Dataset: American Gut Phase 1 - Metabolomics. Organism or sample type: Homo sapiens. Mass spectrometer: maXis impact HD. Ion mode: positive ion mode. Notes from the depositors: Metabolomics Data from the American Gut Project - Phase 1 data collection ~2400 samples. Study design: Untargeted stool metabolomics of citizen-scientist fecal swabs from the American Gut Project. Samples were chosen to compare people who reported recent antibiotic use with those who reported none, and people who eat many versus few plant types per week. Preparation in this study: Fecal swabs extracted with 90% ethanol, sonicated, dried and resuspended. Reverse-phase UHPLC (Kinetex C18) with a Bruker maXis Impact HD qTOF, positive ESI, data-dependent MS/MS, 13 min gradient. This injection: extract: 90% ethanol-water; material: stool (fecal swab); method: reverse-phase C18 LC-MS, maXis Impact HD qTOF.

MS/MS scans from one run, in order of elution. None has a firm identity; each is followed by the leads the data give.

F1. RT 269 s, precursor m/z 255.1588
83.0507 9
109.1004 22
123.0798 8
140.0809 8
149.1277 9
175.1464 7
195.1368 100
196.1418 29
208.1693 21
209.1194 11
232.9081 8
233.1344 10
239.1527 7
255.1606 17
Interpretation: Best ion formula, uncertain: C14H23O4+.
Peak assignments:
  255.1606 C14H23O4+ precursor
  195.1368 C12H19O2+
  123.0798 C8H11O+
  109.1004 C8H13+

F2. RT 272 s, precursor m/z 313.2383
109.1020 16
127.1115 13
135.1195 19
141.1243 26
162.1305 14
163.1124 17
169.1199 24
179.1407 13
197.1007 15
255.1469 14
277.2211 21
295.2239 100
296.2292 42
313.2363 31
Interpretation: Ion formula C18H33O4+; adduct and structure open. A better scan would help confirm this.

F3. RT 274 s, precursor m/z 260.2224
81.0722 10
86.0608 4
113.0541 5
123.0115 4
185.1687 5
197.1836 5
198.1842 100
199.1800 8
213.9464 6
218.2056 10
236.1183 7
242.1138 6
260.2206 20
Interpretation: Likely formula C14H29NO3 ([M+H]+, ion C14H30NO3+).
Possible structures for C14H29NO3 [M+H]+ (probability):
  0.34 N-[2-(2-hydroxyethoxy)ethyl]decanamide, CCCCCCCCCC(=O)NCCOCCO
  0.07 N-[3-(2-hydroxyethoxy)propyl]nonanamide, CCCCCCCCC(=O)NCCCOCCO
  0.59 not listed
Peak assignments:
  260.2206 C14H30NO3+ precursor
  198.1842 C12H24NO+

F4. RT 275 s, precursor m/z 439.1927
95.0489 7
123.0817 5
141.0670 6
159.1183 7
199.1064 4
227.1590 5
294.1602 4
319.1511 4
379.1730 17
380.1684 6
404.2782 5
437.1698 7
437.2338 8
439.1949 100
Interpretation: Fragments with one fitting formula: 95.0489 C6H7O+. No formula scored well. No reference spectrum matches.

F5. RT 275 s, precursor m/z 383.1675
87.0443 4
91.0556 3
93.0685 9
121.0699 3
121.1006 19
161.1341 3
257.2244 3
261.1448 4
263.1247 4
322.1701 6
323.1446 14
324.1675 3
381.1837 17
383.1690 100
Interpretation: Mass differences fit C2H4O2 to 323.1446. Fragments with one fitting formula: 121.1006 C9H13+, 87.0443 C4H7O2+. No formula scored well. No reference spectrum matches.

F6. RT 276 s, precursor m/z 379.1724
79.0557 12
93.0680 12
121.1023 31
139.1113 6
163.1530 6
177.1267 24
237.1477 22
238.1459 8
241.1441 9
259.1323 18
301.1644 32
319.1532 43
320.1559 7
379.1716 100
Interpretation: Best ion formula, uncertain: C18H28NaO7+. A better scan would help confirm this.
Peak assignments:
  379.1716 C18H28NaO7+ precursor
  319.1532 C18H23O5+
  301.1644 C15H25O6+
  259.1323 C16H19O3+
  237.1477 C14H21O3+
  177.1267 C12H17O+
  139.1113 C9H15O+

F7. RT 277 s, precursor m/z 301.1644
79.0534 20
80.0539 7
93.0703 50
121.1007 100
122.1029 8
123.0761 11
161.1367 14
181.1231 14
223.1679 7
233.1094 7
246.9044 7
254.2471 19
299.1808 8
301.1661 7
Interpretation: Likely formula C15H24O6 ([M+H]+, ion C15H25O6+).
Peak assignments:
  301.1661 C15H25O6+ precursor
  223.1679 C14H23O2+
  121.1007 C9H13+
  93.0703 C7H9+
  79.0534 C6H7+

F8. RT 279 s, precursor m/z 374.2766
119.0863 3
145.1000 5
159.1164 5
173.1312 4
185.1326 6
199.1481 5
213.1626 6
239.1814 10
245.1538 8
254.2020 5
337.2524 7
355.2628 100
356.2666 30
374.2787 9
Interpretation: Ion formula C24H37O3+; adduct and structure open. The selected precursor is its M+1 isotope peak.

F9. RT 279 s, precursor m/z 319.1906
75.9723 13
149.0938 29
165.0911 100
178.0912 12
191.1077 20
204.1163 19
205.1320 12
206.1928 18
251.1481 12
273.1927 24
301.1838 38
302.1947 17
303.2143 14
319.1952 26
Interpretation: Best ion formula, uncertain: C19H27O4+.

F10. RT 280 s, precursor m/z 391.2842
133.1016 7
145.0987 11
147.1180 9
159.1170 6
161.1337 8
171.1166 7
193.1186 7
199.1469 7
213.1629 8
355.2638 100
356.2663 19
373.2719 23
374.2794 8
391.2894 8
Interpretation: Ion formula C24H39O4+; adduct and structure open. A better scan would help confirm this.

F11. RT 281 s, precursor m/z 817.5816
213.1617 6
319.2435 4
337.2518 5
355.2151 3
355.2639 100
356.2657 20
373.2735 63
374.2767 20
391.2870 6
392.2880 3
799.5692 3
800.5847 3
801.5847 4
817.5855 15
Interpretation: Ion formula C48H81O10+; adduct and structure open. A better scan would help confirm this.

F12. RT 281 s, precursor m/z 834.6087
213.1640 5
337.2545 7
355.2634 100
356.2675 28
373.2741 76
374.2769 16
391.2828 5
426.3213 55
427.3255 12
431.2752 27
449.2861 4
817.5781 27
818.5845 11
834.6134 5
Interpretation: Ion formula C48H84NO10+; adduct and structure open.

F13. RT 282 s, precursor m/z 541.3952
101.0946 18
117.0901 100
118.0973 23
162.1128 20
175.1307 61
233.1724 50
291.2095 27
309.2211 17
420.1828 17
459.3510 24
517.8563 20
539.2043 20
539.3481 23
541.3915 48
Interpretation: [M+H]+ of C27H56O10, probably PPG (9), CC(O)COC(C)COC(C)COC(C)COC(C)COC(C)COC(C)COC(C)COC(C)CO. Much of the strong signal is not assigned to this ion.

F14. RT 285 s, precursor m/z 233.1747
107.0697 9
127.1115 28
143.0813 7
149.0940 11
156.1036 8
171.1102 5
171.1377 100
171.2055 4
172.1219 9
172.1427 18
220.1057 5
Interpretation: Tentatively 2-(2-hydroxyethoxy)ethyl octanoate, CCCCCCCC(=O)OCCOCCO (C12H24O4, [M+H]+). A better scan would help confirm this.
Possible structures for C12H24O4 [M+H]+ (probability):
  0.55 2-(2-hydroxyethoxy)ethyl octanoate, CCCCCCCC(=O)OCCOCCO
  0.45 not listed
Peak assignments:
  171.1377 C10H19O2+
  127.1115 C8H15O+
  107.0697 C4H11O3+

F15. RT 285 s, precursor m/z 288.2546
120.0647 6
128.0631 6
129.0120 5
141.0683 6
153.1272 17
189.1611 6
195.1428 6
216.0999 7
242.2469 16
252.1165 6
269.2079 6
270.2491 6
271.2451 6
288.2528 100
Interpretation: Ion formula C16H34NO3+; adduct and structure open. A better scan would help confirm this.

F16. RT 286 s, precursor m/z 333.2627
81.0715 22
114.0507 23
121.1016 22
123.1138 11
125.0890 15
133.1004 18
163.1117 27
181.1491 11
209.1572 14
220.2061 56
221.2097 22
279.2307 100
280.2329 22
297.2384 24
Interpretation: Ion formula C18H37O5+; adduct and structure open. A better scan would help confirm this.

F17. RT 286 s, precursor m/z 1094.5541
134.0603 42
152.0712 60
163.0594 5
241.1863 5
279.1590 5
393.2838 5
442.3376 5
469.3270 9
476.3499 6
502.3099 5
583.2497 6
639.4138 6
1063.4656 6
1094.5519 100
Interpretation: Likely formula C55H83NO21 ([M+H]+, ion C55H84NO21+).

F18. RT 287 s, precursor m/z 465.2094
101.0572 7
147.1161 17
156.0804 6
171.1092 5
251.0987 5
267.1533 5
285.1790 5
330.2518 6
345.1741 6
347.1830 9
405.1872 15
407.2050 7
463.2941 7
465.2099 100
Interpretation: Best ion formula, uncertain: C22H34NaO9+. A better scan would help confirm this.

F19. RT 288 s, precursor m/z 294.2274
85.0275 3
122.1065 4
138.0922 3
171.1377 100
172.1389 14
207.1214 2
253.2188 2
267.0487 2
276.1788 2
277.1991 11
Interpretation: Ion formula C14H32NO5+; adduct and structure open. Much of the strong signal is not assigned to this ion.

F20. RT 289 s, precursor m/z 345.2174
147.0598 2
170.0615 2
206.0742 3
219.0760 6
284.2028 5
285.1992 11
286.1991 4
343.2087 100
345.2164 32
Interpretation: Best ion formula, uncertain: C20H29N2O3+. A better scan would help confirm this. Much of the strong signal is not assigned to this ion.

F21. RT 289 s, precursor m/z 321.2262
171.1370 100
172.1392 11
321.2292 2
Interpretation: [M+H]+ of C16H32O6, probably 2-[2-[2-(2-hydroxyethoxy)ethoxy]ethoxy]ethyl octanoate, CCCCCCCC(=O)OCCOCCOCCOCCO.
Possible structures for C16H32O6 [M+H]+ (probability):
  0.80 2-[2-[2-(2-hydroxyethoxy)ethoxy]ethoxy]ethyl octanoate, CCCCCCCC(=O)OCCOCCOCCOCCO
  0.20 not listed
Peak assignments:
  321.2292 C16H33O6+ precursor
  171.1370 C10H19O2+ (*CCOC(=O)CCCCCCC)

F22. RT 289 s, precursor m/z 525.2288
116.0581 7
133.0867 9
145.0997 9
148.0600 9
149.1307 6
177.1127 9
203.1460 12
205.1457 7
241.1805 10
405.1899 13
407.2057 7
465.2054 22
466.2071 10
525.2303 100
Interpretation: Best ion formula, uncertain: C24H38NaO11+. A better scan would help confirm this.

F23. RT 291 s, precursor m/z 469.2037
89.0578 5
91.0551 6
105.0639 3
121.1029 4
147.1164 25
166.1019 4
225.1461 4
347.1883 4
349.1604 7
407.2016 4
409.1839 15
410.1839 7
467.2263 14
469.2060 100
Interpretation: Fragments with one fitting formula: 147.1164 C11H15+. No formula scored well. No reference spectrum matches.

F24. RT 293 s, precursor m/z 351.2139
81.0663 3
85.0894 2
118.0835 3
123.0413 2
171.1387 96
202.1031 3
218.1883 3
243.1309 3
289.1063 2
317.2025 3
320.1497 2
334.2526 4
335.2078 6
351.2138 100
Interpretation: Ion formula C18H32NaO5+; adduct and structure open. This ion alone may not settle the call.

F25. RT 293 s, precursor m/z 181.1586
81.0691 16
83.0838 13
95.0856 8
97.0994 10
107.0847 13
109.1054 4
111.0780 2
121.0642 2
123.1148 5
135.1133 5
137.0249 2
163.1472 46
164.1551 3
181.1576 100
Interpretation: Ion formula C12H21O+; adduct and structure open. A better scan would help confirm this.
Peak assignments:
  181.1576 C12H21O+ precursor
  163.1472 C12H19+
  107.0847 C8H11+
  95.0856 C7H11+
  81.0691 C6H9+

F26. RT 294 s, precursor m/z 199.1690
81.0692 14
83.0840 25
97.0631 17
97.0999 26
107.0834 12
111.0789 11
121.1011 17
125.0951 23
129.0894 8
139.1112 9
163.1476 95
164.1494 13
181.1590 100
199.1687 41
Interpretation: Tentatively gamma-Dodecalactone, CCCCCCCCC1CCC(=O)O1 or a related isomer (C12H22O2, [M+H]+). A better scan would help confirm this.
Possible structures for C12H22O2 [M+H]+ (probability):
  0.30 5-Dodecanolide, CCCCCCCC1CCCC(=O)O1
  0.08 gamma-Dodecalactone, CCCCCCCCC1CCC(=O)O1
  0.08 7-Hexyloxepan-2-one, CCCCCCC1CCCCC(=O)O1
  0.54 not listed
Peak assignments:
  199.1687 C12H23O2+ precursor
  181.1590 C12H21O+
  163.1476 C12H19+
  139.1112 C9H15O+
  125.0951 C8H13O+
  121.1011 C9H13+
  97.0999 C7H13+
  81.0692 C6H9+

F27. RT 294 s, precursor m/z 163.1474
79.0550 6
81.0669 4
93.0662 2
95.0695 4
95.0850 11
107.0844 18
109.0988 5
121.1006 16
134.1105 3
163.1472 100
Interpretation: Best ion formula, uncertain: C12H19+. A better scan would help confirm this.
Peak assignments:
  163.1472 C12H19+ precursor
  121.1006 C9H13+
  107.0844 C8H11+
  95.0850 C7H11+

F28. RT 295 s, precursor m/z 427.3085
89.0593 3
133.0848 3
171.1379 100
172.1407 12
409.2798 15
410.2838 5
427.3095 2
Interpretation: Fragments with one fitting formula: 171.1379 C10H19O2+. Ranked ion formulas (unconfirmed): C22H43N4O2S+ (49% of fragment height); C23H44N2O3P+ (55% of fragment height). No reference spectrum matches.

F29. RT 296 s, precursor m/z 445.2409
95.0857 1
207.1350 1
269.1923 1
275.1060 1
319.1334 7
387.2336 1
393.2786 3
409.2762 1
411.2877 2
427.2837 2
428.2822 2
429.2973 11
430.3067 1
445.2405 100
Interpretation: Best ion formula, uncertain: C20H38NaO9+. A better scan would help confirm this.
